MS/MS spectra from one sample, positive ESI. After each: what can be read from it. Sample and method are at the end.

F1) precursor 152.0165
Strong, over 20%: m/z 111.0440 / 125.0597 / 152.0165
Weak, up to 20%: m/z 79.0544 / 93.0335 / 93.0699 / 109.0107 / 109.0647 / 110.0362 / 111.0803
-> No annotation. Retention time: 4.2 min.

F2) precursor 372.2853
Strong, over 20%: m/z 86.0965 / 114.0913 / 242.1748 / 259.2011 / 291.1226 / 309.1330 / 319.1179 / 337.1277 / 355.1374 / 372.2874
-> Fragments with one fitting formula: 86.0965 C5H12N+. Possible markers: 86.0965 (leucine or isoleucine immonium). Retention time: 4.3 min.

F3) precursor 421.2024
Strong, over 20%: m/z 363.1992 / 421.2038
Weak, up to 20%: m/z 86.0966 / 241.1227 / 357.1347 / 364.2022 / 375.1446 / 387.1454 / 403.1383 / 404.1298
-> Fragments with one fitting formula: 86.0966 C5H12N+. Retention time: 4.3 min.

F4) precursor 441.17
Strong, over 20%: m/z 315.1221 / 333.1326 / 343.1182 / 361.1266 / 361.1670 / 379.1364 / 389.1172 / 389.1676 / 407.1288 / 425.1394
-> Unknown. Retention time: 4.6 min.

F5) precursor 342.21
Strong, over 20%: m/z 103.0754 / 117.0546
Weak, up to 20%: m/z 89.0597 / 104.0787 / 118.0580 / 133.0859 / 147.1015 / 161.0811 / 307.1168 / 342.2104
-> Fragments with one fitting formula: 117.0546 C5H9O3+. Retention time: 4.6 min.

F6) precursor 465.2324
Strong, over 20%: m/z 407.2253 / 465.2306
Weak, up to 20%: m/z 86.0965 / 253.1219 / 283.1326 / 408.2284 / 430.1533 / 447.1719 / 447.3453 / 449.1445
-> Fragments with one fitting formula: 86.0965 C5H12N+. Retention time: 4.6 min.

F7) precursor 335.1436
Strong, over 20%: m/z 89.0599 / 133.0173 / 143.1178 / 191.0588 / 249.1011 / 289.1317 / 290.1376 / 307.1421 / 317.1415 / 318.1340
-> Reads as metal adduct ion. (p = 0.56). Retention time: 4.6 min.

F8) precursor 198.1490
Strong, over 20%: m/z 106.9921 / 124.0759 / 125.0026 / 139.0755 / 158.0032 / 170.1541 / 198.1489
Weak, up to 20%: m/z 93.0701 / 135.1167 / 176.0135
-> Fragments with one fitting formula: 93.0701 C7H9+. Retention time: 4.8 min.

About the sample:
Source given for the study: environmental samples
Instrument: Q Exactive
Preparation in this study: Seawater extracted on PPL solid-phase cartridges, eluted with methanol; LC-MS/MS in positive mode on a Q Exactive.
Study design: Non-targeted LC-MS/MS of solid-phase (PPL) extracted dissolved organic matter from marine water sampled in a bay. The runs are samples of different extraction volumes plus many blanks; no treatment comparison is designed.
Method: positive mode
Material: seawater dissolved organic matter
Extract: PPL solid-phase extraction
Title: Marine DOM Hawaii K-Bay Survey
